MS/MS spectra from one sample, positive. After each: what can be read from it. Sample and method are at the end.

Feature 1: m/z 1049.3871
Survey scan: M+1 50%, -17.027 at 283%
strong (>30%): 222.0929 [C15H12NO+] 870.2975 [C28H56NO29+ (loss of C10H13NO2)] 1014.3412 1032.3536 [C38H66NO31+ (loss of NH3)]
medium (5-30%): 163.0587 [C6H11O5+] 325.1202 367.1478 384.1471 384.1581 [C25H22NO3+] 487.1649 528.1873 546.1877 546.2173 708.2257 708.2706 [C23H50NO23+] 852.2677 852.3046 1032.4395
Best ion formula, uncertain: C38H69N2O31+. This ion alone may not settle the call. Confidence 0.82. Eluted at 501 s.

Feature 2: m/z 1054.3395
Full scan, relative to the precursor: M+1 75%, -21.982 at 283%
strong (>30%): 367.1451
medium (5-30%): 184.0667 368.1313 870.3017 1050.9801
Ion C38H65NNaO31+, likely [M+Na]+ of C38H65NO31; structure open. This ion alone may not settle the call. Confidence 0.75. Eluted at 501 s.

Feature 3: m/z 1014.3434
strong (>30%): 1014.3535 [C38H64NO30+ precursor]
medium (5-30%): 163.0602 [C6H11O5+] 184.0779 204.0824 [C15H10N+] 325.1097 366.1222 [C10H24NO13+] 366.1437 367.1339 [C25H19O3+] 528.1705 528.2222 690.2480 [C26H44NO20+] 733.2814 852.2544 852.2831 852.3364 [C33H58NO24+ (loss of C5H6O6)] 916.2861 [C36H54NO26+ (loss of C2H10O4)] 916.3499 [C34H62NO27+ (loss of C4H2O3)] 916.3925
Best ion formula, uncertain: C38H64NO30+. A better scan would help confirm this. Confidence 0.72. Eluted at 502 s.

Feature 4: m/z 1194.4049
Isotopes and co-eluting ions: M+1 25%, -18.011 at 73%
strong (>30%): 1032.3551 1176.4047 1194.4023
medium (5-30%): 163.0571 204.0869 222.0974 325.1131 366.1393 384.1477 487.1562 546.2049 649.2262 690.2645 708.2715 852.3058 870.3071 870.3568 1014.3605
Losses from the precursor: C6H10O5 to 1032.3551, C12H20O10 to 870.3071. No formula scored well. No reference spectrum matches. Eluted at 507 s.

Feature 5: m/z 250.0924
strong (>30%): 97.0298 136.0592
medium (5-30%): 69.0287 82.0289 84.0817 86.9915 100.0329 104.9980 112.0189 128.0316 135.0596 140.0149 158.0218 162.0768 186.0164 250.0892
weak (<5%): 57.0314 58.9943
Ion formula C10H12N5O3+; adduct and structure open. Eluted at 511 s.

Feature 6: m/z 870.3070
strong (>30%): 204.0830 222.0996 366.1368 [C14H24NO10+] 384.1507 [C14H26NO11+] 546.2053 [C20H36NO16+] 852.2982 [C32H54NO25+ (loss of H2O)]
medium (5-30%): 163.0572 168.0637 325.1158 367.1405 487.1751 528.1690 528.2013 690.2391 [C26H44NO20+ (loss of C6H12O6)] 708.2570 [C26H46NO21+ (loss of C6H10O5)] 870.3076 [C32H56NO26+ precursor]
weak (<5%): 70.0624 104.1088
Ion C32H56NO26+, likely [M+H]+ of C32H55NO26; structure open. Confidence 0.74. Eluted at 512 s.
Structure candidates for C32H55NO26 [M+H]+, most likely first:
  CC(=O)NC1C(OC2C(OC3C(OC4C(O)OC(CO)C(O)C4O)OC(CO)C(O)C3O)OC(CO)C(O)C2OC2OC(CO)C(O)C(O)C2O)OC(CO)C(O)C1O: 7%
  6-Man4GlcNAc-II, CC(=O)NC1C(O)OC(CO)C(OC2OC(COC3OC(CO)C(O)C(OC4OC(CO)C(O)C(O)C4OC4OC(CO)C(O)C(O)C4O)C3O)C(O)C(O)C2O)C1O: 4%
  CC(=O)NC1C(O)OC(CO)C(OC2OC(COC3OC(COC4OC(CO)C(O)C(O)C4O)C(O)C(OC4OC(CO)C(O)C(O)C4O)C3O)C(O)C(O)C2O)C1O: 4%
  CC(=O)NC1C(O)OC(COC2OC(CO)C(O)C(O)C2OC2OC(CO)C(O)C(O)C2OC2OC(CO)C(O)C(O)C2O)C(OC2OC(CO)C(O)C(O)C2O)C1O: 4%
  CC(=O)NC1C(O)OC(CO)C(O)C1OC1OC(CO)C(O)C(O)C1OC1OC(CO)C(O)C(O)C1OC1OC(CO)C(O)C(O)C1OC1OC(CO)C(O)C(O)C1O: 3%
  something else: 78%

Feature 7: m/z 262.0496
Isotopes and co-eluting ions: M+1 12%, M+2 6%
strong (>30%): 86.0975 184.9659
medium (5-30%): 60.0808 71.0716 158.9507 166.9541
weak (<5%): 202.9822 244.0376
Fragments with one fitting formula: 86.0975 C5H12N+, 60.0808 C3H10N+. Candidate ion formulas, none certain: C8H12N3O5S+, score 0.18; C11H13NNaO3S+, score 0.13. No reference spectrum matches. Eluted at 512 s.

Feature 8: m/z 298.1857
strong (>30%): 136.0644 193.1169 239.1126 [C10H15N4O3+ (loss of C3H9N)]
medium (5-30%): 61.0081 70.0671 85.0381 86.0962 [C5H12N+] 92.0205 130.0495 [C5H8NO3+ (loss of C8H16N4)] 133.0764 [C8H9N2+ (loss of C5H15N3O3)] 136.0578 148.0862 [C8H10N3+ (loss of C5H14N2O3)] 165.0892 166.1019 177.0319 178.0974 [C9H12N3O+ (loss of C4H12N2O2)] 194.0887 195.1257
Best ion formula, uncertain: C13H24N5O3+. Class: Carboxylic acids and derivatives. A better scan would help confirm this. Confidence 0.75. The spectrum may be mixed. Eluted at 515 s.
Structure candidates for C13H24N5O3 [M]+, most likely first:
  Diphthamide, C[N+](C)(C)C(CCc1nc(CC(N)C(=O)O)c[nH]1)C(N)=O: 16%
  something else: 84%

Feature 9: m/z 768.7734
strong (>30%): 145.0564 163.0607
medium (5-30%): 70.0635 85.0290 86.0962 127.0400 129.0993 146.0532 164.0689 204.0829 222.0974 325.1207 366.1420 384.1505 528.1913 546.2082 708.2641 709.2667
Fragments with one fitting formula: 86.0962 C5H12N+, 85.0290 C4H5O2+. No formula scored well. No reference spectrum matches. The spectrum may be mixed. Eluted at 515 s.

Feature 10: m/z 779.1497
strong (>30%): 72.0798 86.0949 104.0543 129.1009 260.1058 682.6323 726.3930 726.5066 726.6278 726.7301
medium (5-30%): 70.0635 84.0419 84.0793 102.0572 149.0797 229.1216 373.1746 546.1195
Fragments with one fitting formula: 84.0793 C5H10N+, 72.0798 C4H10N+. No formula scored well. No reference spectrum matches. Eluted at 519 s.

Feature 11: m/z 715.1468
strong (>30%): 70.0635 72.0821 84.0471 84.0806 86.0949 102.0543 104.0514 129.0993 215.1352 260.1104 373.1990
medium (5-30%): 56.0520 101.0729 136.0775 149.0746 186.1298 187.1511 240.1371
Fragments with one fitting formula: 102.0543 C4H8NO2+, 84.0806 C5H10N+. No formula scored well. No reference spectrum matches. The spectrum may be mixed. Eluted at 520 s.

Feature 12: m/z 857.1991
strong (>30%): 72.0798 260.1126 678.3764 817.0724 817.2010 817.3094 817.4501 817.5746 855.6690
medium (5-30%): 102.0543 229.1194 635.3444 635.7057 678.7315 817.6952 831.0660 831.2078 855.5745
Fragments with one fitting formula: 102.0543 C4H8NO2+, 72.0798 C4H10N+. No formula scored well. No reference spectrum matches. Eluted at 520 s.

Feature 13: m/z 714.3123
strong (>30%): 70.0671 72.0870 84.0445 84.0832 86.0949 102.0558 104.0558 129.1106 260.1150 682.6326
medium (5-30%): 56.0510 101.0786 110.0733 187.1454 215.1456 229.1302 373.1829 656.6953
Fragments with one fitting formula: 102.0558 C4H8NO2+, 84.0445 C4H6NO+. No formula scored well. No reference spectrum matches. The spectrum may be mixed. Eluted at 520 s.

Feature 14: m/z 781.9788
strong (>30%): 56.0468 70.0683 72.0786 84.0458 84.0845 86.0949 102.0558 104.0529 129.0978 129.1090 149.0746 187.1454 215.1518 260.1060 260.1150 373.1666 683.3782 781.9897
Fragments with one fitting formula: 102.0558 C4H8NO2+. No formula scored well. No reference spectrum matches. The spectrum may be mixed. Eluted at 520 s.

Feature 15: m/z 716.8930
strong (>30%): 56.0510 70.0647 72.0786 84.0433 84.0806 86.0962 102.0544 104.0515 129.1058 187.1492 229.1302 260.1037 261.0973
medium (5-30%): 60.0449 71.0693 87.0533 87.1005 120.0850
Fragments with one fitting formula: 102.0544 C4H8NO2+, 86.0962 C5H12N+, 84.0806 C5H10N+, 70.0647 C4H8N+, 60.0449 C2H6NO+. No formula scored well. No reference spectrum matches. The spectrum may be mixed. Eluted at 521 s.

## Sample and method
Organism: Homo sapiens
Instrument: ABI Sciex 6600 TripleTOF
This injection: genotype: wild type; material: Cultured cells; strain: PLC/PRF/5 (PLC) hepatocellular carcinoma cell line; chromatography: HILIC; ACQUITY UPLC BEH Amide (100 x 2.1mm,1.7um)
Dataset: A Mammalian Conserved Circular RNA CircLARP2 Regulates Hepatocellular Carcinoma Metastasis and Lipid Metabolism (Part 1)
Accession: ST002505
